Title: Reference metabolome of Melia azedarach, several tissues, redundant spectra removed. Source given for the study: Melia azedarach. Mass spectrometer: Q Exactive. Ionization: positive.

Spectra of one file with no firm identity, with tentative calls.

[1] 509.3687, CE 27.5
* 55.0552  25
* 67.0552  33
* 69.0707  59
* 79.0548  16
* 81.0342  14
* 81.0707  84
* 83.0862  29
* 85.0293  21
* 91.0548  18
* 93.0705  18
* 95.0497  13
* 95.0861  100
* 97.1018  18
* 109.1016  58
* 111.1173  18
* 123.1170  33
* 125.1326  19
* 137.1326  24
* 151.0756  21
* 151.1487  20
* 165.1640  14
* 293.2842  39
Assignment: Tentative composition C26H53O9+.
Annotated peaks: 55.0552 = C4H7+; 67.0552 = C5H7+; 69.0707 = C5H9+; 79.0548 = C6H7+; 81.0342 = C5H5O+; 81.0707 = C6H9+; 83.0862 = C6H11+; 85.0293 = C4H5O2+; 91.0548 = C7H7+; 93.0705 = C7H9+; 95.0497 = C6H7O+; 95.0861 = C7H11+; 97.1018 = C7H13+; 109.1016 = C8H13+; 111.1173 = C8H15+; 123.1170 = C9H15+; 125.1326 = C9H17+; 137.1326 = C10H17+; 151.0756 = C9H11O2+; 151.1487 = C11H19+; 165.1640 = C12H21+

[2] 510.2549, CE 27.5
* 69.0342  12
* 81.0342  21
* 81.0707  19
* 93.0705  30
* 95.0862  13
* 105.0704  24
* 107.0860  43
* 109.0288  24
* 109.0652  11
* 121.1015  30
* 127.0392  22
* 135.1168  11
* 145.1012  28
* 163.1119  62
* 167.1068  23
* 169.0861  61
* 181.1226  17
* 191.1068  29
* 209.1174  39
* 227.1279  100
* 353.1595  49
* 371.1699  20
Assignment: Ion C22H40NO12+, likely [M+NH4]+ of C22H36O12; structure open.
Annotated peaks: 69.0342 = C4H5O+; 81.0342 = C5H5O+; 81.0707 = C6H9+; 93.0705 = C7H9+; 95.0862 = C7H11+; 105.0704 = C8H9+; 107.0860 = C8H11+; 109.0288 = C6H5O2+; 109.0652 = C7H9O+; 121.1015 = C9H13+; 127.0392 = C6H7O3+; 135.1168 = C10H15+; 145.1012 = C11H13+; 163.1119 = C11H15O+; 167.1068 = C10H15O2+; 169.0861 = C9H13O3+; 181.1226 = C11H17O2+; 191.1068 = C12H15O2+; 209.1174 = C12H17O3+; 227.1279 = C12H19O4+

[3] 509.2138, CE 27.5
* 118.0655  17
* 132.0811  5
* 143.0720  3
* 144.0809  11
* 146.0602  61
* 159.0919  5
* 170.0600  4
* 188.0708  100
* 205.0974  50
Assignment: Low-mass fragments fit 159.0919 C10H11N2+, 144.0809 C10H10N+, 118.0655 C8H8N+. Ranked ion formulas (unconfirmed): C24H33N2O10+, score 0.28.

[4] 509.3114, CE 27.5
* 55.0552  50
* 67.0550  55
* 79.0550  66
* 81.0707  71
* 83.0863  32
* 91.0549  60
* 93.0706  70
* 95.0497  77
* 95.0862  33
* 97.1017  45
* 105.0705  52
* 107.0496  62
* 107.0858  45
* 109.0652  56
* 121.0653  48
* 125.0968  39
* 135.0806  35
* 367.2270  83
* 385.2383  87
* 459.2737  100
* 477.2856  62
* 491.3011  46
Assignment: Tentative composition C28H45O8+.
Annotated peaks: 55.0552 = C4H7+; 67.0550 = C5H7+; 79.0550 = C6H7+; 81.0707 = C6H9+; 83.0863 = C6H11+; 91.0549 = C7H7+; 93.0706 = C7H9+; 95.0497 = C6H7O+; 95.0862 = C7H11+; 97.1017 = C7H13+; 105.0705 = C8H9+; 107.0496 = C7H7O+; 107.0858 = C8H11+; 109.0652 = C7H9O+; 121.0653 = C8H9O+; 125.0968 = C8H13O+; 135.0806 = C9H11O+; 477.2856 = C27H41O7+; 491.3011 = C28H43O7+

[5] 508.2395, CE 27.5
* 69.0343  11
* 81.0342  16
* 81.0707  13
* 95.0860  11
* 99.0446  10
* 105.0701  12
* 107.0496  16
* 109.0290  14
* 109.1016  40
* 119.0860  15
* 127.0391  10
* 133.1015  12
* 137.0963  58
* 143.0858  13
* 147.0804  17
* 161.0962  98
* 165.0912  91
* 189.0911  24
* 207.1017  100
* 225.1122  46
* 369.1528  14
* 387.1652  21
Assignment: Ranked ion formulas (unconfirmed): C22H38NO12+, score 0.89. Top candidate: [M+NH4]+ of C22H34O12. Assuming C22H38NO12+: peaks explained: 387.1652 C18H27O9+, 225.1122 C12H17O4+, 207.1017 C12H15O3+, 189.0911 C12H13O2+, 165.0912 C10H13O2+, 161.0962 C11H13O+, 147.0804 C10H11O+, 143.0858 C11H11+, 137.0963 C9H13O+, 133.1015 C10H13+, 127.0391 C6H7O3+, 119.0860 C9H11+, 109.1016 C8H13+, 109.0290 C6H5O2+, 107.0496 C7H7O+, 105.0701 C8H9+, 99.0446 C5H7O2+, 95.0860 C7H11+, 81.0707 C6H9+, 81.0342 C5H5O+, 69.0343 C4H5O+.

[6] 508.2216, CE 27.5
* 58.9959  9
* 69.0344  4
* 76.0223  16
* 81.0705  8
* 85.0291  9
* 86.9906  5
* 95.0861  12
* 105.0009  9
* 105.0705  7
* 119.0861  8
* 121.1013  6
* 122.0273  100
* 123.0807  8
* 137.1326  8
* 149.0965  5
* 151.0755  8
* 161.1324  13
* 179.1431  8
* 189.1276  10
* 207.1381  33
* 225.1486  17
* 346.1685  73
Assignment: Ion C22H38NO10S+, likely [M+H]+ of C22H37NO10S; structure open.
Annotated peaks: 58.9959 = C2H3S+; 69.0344 = C4H5O+; 76.0223 = C2H6NS+; 81.0705 = C6H9+; 85.0291 = C4H5O2+; 86.9906 = C3H3OS+; 95.0861 = C7H11+; 105.0009 = C3H5O2S+; 105.0705 = C8H9+; 119.0861 = C9H11+; 121.1013 = C9H13+; 122.0273 = C3H8NO2S+; 123.0807 = C8H11O+; 137.1326 = C10H17+; 149.0965 = C10H13O+; 151.0755 = C9H11O2+; 161.1324 = C12H17+; 179.1431 = C12H19O+; 189.1276 = C13H17O+; 207.1381 = C13H19O2+; 225.1486 = C13H21O3+; 346.1685 = C16H28NO5S+

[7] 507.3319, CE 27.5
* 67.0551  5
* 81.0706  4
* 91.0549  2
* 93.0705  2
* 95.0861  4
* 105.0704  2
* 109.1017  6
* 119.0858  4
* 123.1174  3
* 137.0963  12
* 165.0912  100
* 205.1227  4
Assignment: Tentative composition C29H47O7+. Class: Prenol lipids.
Annotated peaks: 67.0551 = C5H7+; 81.0706 = C6H9+; 95.0861 = C7H11+; 109.1017 = C8H13+; 119.0858 = C9H11+; 137.0963 = C9H13O+; 165.0912 = C10H13O2+; 205.1227 = C13H17O2+

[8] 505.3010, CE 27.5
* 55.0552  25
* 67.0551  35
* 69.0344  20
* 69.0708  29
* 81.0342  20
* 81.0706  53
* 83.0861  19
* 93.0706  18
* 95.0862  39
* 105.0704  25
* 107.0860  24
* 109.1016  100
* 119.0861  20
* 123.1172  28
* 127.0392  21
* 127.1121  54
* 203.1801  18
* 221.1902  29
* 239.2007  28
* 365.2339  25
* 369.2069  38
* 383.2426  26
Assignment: Tentative composition C25H45O10+.
Annotated peaks: 55.0552 = C4H7+; 67.0551 = C5H7+; 69.0344 = C4H5O+; 69.0708 = C5H9+; 81.0342 = C5H5O+; 81.0706 = C6H9+; 83.0861 = C6H11+; 93.0706 = C7H9+; 95.0862 = C7H11+; 105.0704 = C8H9+; 107.0860 = C8H11+; 109.1016 = C8H13+; 119.0861 = C9H11+; 123.1172 = C9H15+; 127.0392 = C6H7O3+; 127.1121 = C8H15O+; 203.1801 = C15H23+; 221.1902 = C15H25O+; 239.2007 = C15H27O2+
